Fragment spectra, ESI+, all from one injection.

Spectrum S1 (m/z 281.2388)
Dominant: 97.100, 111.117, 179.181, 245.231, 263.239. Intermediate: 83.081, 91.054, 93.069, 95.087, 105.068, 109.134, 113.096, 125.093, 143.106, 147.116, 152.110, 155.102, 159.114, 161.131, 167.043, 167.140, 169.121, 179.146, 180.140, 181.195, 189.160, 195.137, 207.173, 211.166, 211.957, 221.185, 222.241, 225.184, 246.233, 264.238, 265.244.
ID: Formula: undetermined. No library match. tR 7.3 min.

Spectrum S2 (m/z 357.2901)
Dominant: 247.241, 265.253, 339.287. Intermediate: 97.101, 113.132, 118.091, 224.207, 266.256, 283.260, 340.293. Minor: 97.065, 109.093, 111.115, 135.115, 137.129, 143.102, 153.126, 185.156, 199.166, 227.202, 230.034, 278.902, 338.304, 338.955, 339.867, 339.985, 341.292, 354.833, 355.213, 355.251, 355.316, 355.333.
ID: Small ions: 113.132 C8H17+, 97.101 C7H13+. Formula: undetermined. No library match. tR 7.4 min.

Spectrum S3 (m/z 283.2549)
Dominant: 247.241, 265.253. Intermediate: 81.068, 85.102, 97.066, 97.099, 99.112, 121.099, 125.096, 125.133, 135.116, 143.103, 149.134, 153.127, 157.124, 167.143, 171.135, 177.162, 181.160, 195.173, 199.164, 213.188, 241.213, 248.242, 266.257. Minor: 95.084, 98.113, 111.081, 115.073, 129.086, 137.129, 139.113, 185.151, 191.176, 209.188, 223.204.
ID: Formula: undetermined. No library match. tR 7.7 min.

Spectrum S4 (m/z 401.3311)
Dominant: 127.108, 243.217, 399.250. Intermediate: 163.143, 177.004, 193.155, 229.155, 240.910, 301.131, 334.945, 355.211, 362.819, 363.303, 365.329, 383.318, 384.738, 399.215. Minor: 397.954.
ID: Precursor loses H2O to 383.318. Small ions: 163.143 C7H19N2O2+. Formula: undetermined. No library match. tR 8.1 min.

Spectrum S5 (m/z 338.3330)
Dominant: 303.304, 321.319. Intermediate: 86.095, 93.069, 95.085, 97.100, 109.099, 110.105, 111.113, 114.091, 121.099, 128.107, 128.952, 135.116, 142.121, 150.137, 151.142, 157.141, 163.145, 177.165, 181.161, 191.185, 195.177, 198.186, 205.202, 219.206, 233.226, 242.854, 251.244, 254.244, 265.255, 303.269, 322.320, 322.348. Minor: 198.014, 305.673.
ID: Small ions: 97.100 C7H13+, 86.095 C5H12N+. Commonly read as 86.095 (leucine or isoleucine immonium), though other structures fit. Formula: undetermined. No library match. tR 8.4 min.

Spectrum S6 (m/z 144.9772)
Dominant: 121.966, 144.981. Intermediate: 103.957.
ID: Likely inorganic or metal-containing ion. A better scan would help confirm this. Confidence 0.75. tR 9.2 min.

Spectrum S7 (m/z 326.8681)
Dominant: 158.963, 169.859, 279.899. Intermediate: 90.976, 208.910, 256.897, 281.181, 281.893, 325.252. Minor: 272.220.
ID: Likely inorganic or metal-containing ion. A better scan would help confirm this. Confidence 0.70. tR 9.3 min.

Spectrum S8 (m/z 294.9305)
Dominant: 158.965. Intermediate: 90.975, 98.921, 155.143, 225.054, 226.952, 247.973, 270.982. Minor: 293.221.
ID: Likely inorganic or metal-containing ion. Confidence 0.80. tR 9.7 min.

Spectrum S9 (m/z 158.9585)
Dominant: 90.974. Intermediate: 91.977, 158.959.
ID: Likely inorganic or metal-containing ion. A better scan would help confirm this. Confidence 0.76. tR 9.8 min.

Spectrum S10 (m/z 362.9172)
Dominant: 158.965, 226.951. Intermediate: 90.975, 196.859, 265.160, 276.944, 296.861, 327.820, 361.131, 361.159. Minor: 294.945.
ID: Likely inorganic or metal-containing ion. Confidence 0.80. tR 9.9 min.

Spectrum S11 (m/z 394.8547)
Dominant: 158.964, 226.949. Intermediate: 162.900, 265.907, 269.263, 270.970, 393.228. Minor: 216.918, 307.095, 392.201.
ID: Likely inorganic or metal-containing ion. A better scan would help confirm this. Confidence 0.74. tR 9.9 min.

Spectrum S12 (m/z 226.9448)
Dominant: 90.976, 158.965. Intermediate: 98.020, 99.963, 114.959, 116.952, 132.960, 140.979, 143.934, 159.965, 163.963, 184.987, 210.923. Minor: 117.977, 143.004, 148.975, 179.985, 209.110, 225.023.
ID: Likely inorganic or metal-containing ion. A better scan would help confirm this. Confidence 0.76. tR 10.0 min.

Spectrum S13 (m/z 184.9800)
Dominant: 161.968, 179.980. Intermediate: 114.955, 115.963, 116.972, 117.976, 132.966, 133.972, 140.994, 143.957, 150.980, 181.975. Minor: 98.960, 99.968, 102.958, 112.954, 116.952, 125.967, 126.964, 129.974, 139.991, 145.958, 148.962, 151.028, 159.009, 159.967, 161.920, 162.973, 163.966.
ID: Likely inorganic or metal-containing ion. Confidence 0.80. tR 10.0 min.

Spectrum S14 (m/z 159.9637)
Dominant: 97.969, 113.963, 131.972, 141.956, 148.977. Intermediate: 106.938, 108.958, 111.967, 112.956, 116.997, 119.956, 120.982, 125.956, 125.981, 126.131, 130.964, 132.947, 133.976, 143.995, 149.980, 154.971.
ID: Likely inorganic or metal-containing ion. Confidence 0.80. tR 10.0 min.

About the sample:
Source: Homo sapiens
MS platform: maXis
Preparation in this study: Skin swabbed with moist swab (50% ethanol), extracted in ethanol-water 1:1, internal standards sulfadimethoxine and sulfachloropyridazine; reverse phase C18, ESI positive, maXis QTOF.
Method: C18 reverse phase, ESI positive, maXis
Clinical group: healthy
Extract: ethanol-water 1:1
Material: facial skin swab
Title: Shiseido skin samples
Repository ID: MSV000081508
